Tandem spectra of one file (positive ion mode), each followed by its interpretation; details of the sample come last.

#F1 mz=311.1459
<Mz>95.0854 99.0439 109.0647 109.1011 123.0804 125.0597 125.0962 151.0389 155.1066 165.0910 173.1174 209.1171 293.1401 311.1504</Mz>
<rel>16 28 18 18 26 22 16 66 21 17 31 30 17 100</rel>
Low-mass fragments fit 109.1011 C8H13+, 95.0854 C7H11+. RT = 2.3 min

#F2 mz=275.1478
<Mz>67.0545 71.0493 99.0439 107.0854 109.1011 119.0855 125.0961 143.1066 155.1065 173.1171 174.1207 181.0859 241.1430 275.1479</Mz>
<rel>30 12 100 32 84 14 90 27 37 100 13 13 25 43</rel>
Likely formula C13H22O6 ([M+H]+, ion C13H23O6+). RT = 2.3 min.
Peak assignments: 275.1479 = C13H23O6+ precursor | 181.0859 = C10H13O3+ | 173.1171 = C9H17O3+ | 155.1065 = C9H15O2+ | 143.1066 = C8H15O2+ | 119.0855 = C9H11+ | 109.1011 = C8H13+ | 107.0854 = C8H11+ | 99.0439 = C5H7O2+ | 71.0493 = C4H7O+ | 67.0545 = C5H7+

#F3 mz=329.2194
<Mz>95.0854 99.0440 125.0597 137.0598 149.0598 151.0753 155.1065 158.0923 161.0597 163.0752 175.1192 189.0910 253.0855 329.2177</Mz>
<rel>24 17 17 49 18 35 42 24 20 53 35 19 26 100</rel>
Ion formula probably C15H29N4O4+. A better scan would help confirm this. RT = 2.3 min.
Peak assignments: 329.2177 = C15H29N4O4+ precursor | 189.0910 = C12H13O2+ | 175.1192 = C6H15N4O2+ | 163.0752 = C10H11O2+ | 161.0597 = C10H9O2+ | 158.0923 = C6H12N3O2+ | 155.1065 = C9H15O2+ | 151.0753 = C9H11O2+ | 149.0598 = C9H9O2+ | 137.0598 = C8H9O2+ | 125.0597 = C7H9O2+ | 99.0440 = C5H7O2+ | 95.0854 = C7H11+

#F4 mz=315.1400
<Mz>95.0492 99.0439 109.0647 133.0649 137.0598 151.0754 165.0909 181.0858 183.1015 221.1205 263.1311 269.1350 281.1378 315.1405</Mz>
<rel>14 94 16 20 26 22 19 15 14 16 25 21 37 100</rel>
Losses from the precursor: CH2O2 to 269.1350. RT = 2.3 min

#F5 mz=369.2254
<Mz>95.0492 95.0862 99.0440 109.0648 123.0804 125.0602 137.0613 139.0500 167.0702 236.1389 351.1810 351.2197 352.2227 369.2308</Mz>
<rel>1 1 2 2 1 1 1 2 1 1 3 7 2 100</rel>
Low-mass fragments fit 95.0862 C7H11+. RT = 2.3 min

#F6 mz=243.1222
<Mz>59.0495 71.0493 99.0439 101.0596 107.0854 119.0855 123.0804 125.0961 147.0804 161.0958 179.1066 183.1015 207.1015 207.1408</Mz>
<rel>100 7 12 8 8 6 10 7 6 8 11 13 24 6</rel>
Likely formula C12H18O5 ([M+H]+, ion C12H19O5+). RT = 2.4 min.
Peak assignments: 207.1015 = C12H15O3+ | 183.1015 = C10H15O3+ | 179.1066 = C11H15O2+ | 161.0958 = C11H13O+ | 147.0804 = C10H11O+ | 119.0855 = C9H11+ | 107.0854 = C8H11+ | 101.0596 = C5H9O2+ | 99.0439 = C5H7O2+ | 71.0493 = C4H7O+ | 59.0495 = C3H7O+

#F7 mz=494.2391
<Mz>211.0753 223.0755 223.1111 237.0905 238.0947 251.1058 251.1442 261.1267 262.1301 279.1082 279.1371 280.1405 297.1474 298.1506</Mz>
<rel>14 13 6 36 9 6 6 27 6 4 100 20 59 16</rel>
Composition C25H36NO9+; not identified further. RT = 2.4 min.
Peak assignments: 297.1474 = C19H21O3+ | 279.1082 = C11H19O8+ | 261.1267 = C19H17O+ | 251.1442 = C18H19O+ | 251.1058 = C17H15O2+ | 237.0905 = C16H13O2+ | 223.1111 = C16H15O+ | 223.0755 = C15H11O2+ | 211.0753 = C14H11O2+

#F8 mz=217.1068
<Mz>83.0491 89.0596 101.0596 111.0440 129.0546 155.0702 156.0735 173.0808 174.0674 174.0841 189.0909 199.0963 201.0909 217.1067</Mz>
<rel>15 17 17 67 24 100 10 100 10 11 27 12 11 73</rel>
Tentatively Lactone G (AA-DEG), O=C1CCCCC(=O)OCCOCCO1 (C10H16O5, [M+H]+). RT = 2.3 min.
Peak assignments: 217.1067 = C10H17O5+ precursor | 199.0963 = C10H15O4+ | 173.0808 = C8H13O4+ | 155.0702 = C8H11O3+ | 129.0546 = C6H9O3+ | 111.0440 = C6H7O2+ | 101.0596 = C5H9O2+ | 89.0596 = C4H9O2+ | 83.0491 = C5H7O+
Possible structures for C10H16O5 [M+H]+ (probability): Lactone G (AA-DEG), O=C1CCCCC(=O)OCCOCCO1 0.55 | something else 0.45

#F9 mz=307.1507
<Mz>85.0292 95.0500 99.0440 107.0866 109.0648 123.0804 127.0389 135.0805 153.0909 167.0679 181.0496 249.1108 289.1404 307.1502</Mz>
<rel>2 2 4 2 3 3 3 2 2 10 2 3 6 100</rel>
Likely formula C15H24O5 ([M+Na]+, ion C15H24NaO5+). RT = 2.4 min.
Peak assignments: 307.1502 = C15H24NaO5+ precursor | 289.1404 = C15H22NaO4+ | 181.0496 = C9H9O4+ | 167.0679 = C7H12NaO3+ | 153.0909 = C9H13O2+ | 127.0389 = C6H7O3+ | 109.0648 = C7H9O+ | 107.0866 = C8H11+ | 99.0440 = C5H7O2+ | 95.0500 = C6H7O+ | 85.0292 = C4H5O2+

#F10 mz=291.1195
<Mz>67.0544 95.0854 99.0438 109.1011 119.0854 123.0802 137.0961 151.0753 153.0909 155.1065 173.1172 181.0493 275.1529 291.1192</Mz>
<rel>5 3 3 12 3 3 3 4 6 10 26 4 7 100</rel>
Low-mass fragments fit 119.0854 C9H11+, 109.1011 C8H13+, 95.0854 C7H11+, 67.0544 C5H7+. Tentative formulas, best first: C11H19N2O7+, score 0.13. RT = 2.3 min

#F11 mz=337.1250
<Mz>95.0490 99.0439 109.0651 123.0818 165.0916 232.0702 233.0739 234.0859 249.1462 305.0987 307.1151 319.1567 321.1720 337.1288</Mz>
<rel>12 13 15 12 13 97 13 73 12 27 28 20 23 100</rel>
Likely formula C15H22O7 ([M+Na]+, ion C15H22NaO7+). RT = 2.3 min.
Peak assignments: 337.1288 = C15H22NaO7+ precursor | 307.1151 = C14H20NaO6+ | 305.0987 = C14H18NaO6+ | 249.1462 = C13H22NaO3+ | 165.0916 = C10H13O2+ | 109.0651 = C7H9O+ | 99.0439 = C5H7O2+ | 95.0490 = C6H7O+
Possible structures for C15H22O7 [M+Na]+ (probability): COc1cc(C=CCO)cc(OC)c1OC(CO)C(O)CO (in silico) 0.13 | something else 0.87

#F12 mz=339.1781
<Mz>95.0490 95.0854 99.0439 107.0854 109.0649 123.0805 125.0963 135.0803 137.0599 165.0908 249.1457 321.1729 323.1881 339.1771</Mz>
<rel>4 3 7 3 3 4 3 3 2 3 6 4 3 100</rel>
Ion formula probably C18H27O6+. The call may need more than this one scan. RT = 2.4 min.
Peak assignments: 339.1771 = C18H27O6+ precursor | 165.0908 = C10H13O2+ | 137.0599 = C8H9O2+ | 109.0649 = C7H9O+ | 107.0854 = C8H11+ | 99.0439 = C5H7O2+ | 95.0854 = C7H11+ | 95.0490 = C6H7O+
Possible structures for C18H26O6 [M+H]+ (probability): bis(3-hydroxy-2,2-dimethylpropyl) benzene-1,4-dicarboxylate, CC(C)(CO)COC(=O)c1ccc(C(=O)OCC(C)(C)CO)cc1 0.10 | bis(5-hydroxypentyl) benzene-1,4-dicarboxylate, O=C(OCCCCCO)c1ccc(C(=O)OCCCCCO)cc1 0.06 | something else 0.84

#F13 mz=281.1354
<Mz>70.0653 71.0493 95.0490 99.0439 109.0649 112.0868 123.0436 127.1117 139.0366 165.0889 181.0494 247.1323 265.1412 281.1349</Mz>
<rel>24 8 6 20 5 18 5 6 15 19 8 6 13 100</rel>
Low-mass fragments fit 70.0653 C4H8N+. RT = 2.3 min

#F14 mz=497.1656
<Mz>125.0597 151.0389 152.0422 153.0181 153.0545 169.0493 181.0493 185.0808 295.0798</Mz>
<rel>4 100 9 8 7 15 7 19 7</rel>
[M+H]+ of C23H28O12; a weak lead is COc1cc(C(=O)OCC2OC(Oc3cc(OC)c(OC)c(OC)c3)C(O)C(O)C2O)ccc1O or something close to it. Class: Tannins. RT = 2.3 min.
Peak assignments: 295.0798 = C14H15O7+ | 185.0808 = C9H13O4+ | 181.0493 = C9H9O4+ | 169.0493 = C8H9O4+ | 153.0545 = C8H9O3+ | 153.0181 = C7H5O4+ | 151.0389 = C8H7O3+ | 125.0597 = C7H9O2+
Possible structures for C23H28O12 [M+H]+ (probability): COc1cc(C(=O)OCC2OC(Oc3cc(OC)c(OC)c(OC)c3)C(O)C(O)C2O)ccc1O 0.33 | something else 0.67

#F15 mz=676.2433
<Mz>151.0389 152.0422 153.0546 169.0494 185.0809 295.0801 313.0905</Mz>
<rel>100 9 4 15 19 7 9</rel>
Likely formula C29H38O17 ([M+NH4]+, ion C29H42NO17+). Class: Tannins. RT = 2.3 min.
Peak assignments: 313.0905 = C14H17O8+ | 295.0801 = C14H15O7+ | 185.0809 = C9H13O4+ | 169.0494 = C8H9O4+ | 153.0546 = C8H9O3+ | 151.0389 = C8H7O3+

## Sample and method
Sample origin: Homo sapiens
Mass spectrometer: Q Exactive
Preparation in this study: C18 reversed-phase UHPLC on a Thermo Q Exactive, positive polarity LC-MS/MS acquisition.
Sample: material: feces; method: C18 RP-UHPLC, positive mode, Q Exactive
Dataset: ONR HumanStudy
